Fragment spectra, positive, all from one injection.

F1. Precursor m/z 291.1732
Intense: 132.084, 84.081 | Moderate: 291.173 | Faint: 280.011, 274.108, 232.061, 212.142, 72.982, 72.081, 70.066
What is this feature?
Ion C13H27N2O3S+, likely [M+H]+ of C13H26N2O3S; structure open. Likely class: Carboxylic acids and derivatives. A better scan would help confirm this. RT = 135 s.
Peak formulas, by exact mass: 84.081 = C5H10N+; 132.084 = C6H14NS+ loss of C7H13NO3; 291.173 = precursor

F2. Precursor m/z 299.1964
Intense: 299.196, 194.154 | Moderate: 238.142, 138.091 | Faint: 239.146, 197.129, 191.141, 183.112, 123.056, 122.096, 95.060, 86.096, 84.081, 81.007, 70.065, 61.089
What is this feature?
Tentative composition C15H27N2O4+. RT = 135 s.
Peak formulas, by exact mass: 70.065 = C4H8N+; 84.081 = C5H10N+; 86.096 = C5H12N+; 95.060 = C5H7N2+; 122.096 = C8H12N+ loss of C7H15NO4; 123.056 = C6H7N2O+ loss of C9H20O3; 138.091 = C8H12NO+ loss of C7H15NO3; 183.112 = C9H15N2O2+ loss of C6H12O2; 194.154 = C12H20NO+ loss of C3H7NO3; 197.129 = C10H17N2O2+ loss of C5H10O2; 299.196 = precursor

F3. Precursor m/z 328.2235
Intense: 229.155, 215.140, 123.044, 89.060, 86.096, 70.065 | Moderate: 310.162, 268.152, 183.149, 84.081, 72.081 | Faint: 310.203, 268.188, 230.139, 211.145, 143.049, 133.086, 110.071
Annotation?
Ion C16H30N3O4+, likely [M+H]+ of C16H29N3O4; structure open. RT = 135 s.
Peak formulas, by exact mass: 70.065 = C4H8N+; 72.081 = C4H10N+; 84.081 = C5H10N+; 86.096 = C5H12N+; 110.071 = C5H8N3+; 123.044 = C7H7O2+; 143.049 = C10H7O+ loss of C6H23N3O3; 183.149 = C10H19N2O+ loss of C6H11NO3; 211.145 = C11H19N2O2+ loss of C5H11NO2; 215.140 = C10H19N2O3+ loss of C6H11NO; 229.155 = C11H21N2O3+ loss of C5H9NO; 230.139 = C11H20NO4+ loss of C5H10N2
Structure candidates for C16H29N3O4 [M+H]+, most likely first: Ile-Pro-Val, CCC(C)C(N)C(=O)N1CCCC1C(=O)NC(C(=O)O)C(C)C: 13%; not listed: 87%

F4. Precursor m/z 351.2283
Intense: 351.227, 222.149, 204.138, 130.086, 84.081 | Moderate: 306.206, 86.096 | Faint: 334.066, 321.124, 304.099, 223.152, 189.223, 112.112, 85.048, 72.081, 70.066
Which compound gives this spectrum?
Ranked ion formulas (unconfirmed): C19H31N2O4+, score 0.66. If right, neutral C19H30N2O4, [M+H]+. Under C19H31N2O4+: fragments: 306.206 C18H28NO3+, 222.149 C13H20NO2+, 204.138 C13H18NO+, 130.086 C6H12NO2+, 112.112 C7H14N+, 86.096 C5H12N+, 84.081 C5H10N+, 70.066 C4H8N+. Mass differences fit CH3NO to 306.206. RT = 136 s

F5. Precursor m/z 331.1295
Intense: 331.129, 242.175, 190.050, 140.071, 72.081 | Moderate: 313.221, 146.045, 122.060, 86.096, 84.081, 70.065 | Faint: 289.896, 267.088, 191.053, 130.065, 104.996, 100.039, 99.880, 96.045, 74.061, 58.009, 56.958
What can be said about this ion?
By mass alone: 146.045 C5H8NO4+, 140.071 C7H10NO2+, 130.065 C9H8N+, 122.060 C7H8NO+, 100.039 C4H6NO2+, 96.045 C5H6NO+, 86.096 C5H12N+, 84.081 C5H10N+, 74.061 C3H8NO+, 72.081 C4H10N+, 70.065 C4H8N+. RT = 136 s

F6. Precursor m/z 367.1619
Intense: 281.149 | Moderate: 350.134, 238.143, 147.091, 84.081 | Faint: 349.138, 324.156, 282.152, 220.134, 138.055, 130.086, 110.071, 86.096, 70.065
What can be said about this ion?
Tentative composition C16H23N4O6+. A better scan would help confirm this. RT = 136 s.
Peak formulas, by exact mass: 84.081 = C5H10N+; 86.096 = C5H12N+; 130.086 = C6H12NO2+; 147.091 = C9H11N2+; 238.143 = C13H20NO3+ loss of C3H3N3O3; 281.149 = C14H21N2O4+ loss of C2H2N2O2; 324.156 = C15H22N3O5+ loss of HNCO; 350.134 = C16H20N3O6+ loss of NH3

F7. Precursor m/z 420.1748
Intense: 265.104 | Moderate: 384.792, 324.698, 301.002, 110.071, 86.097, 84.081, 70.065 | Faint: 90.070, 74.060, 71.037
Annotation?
Tentative composition C16H32NNaO8P+. This ion alone may not settle the call. RT = 137 s.
Peak formulas, by exact mass: 70.065 = C4H8N+; 74.060 = C3H8NO+; 84.081 = C5H10N+; 86.097 = C5H12N+

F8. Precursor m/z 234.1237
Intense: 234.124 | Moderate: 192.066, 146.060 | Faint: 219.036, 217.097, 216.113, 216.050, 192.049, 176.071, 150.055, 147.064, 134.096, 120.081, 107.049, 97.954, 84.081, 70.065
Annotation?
Composition C12H16N3O2+; not identified further. A better scan would help confirm this. RT = 138 s.
Peak formulas, by exact mass: 70.065 = C4H8N+ loss of C8H8N2O2; 84.081 = C5H10N+ loss of C7H6N2O2; 107.049 = C7H7O+ loss of C5H9N3O; 120.081 = C8H10N+ loss of C4H6N2O2; 134.096 = C9H12N+ loss of C3H4N2O2; 146.060 = C9H8NO+ loss of C3H8N2O; 150.055 = C8H8NO2+ loss of C4H8N2; 176.071 = C10H10NO2+ loss of C2H6N2; 216.113 = C12H14N3O+ loss of H2O; 217.097 = C12H13N2O2+ loss of NH3; 234.124 = precursor

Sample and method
Sample origin: Mus musculus
Instrument: Q Exactive
Preparation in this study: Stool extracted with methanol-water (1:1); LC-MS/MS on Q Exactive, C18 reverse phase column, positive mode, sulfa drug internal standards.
Sample metadata: latitude and longitude as deposited: 42.06 N, 87.67 W; treatment: BBS (control); material: stool; sleep: ad libitum; time: post stress; strain: C57BL/6N; extract: methanol-water (1:1); method: C18 reverse phase, positive mode, Q Exactive
Project: ONR Primary - Stool
Repository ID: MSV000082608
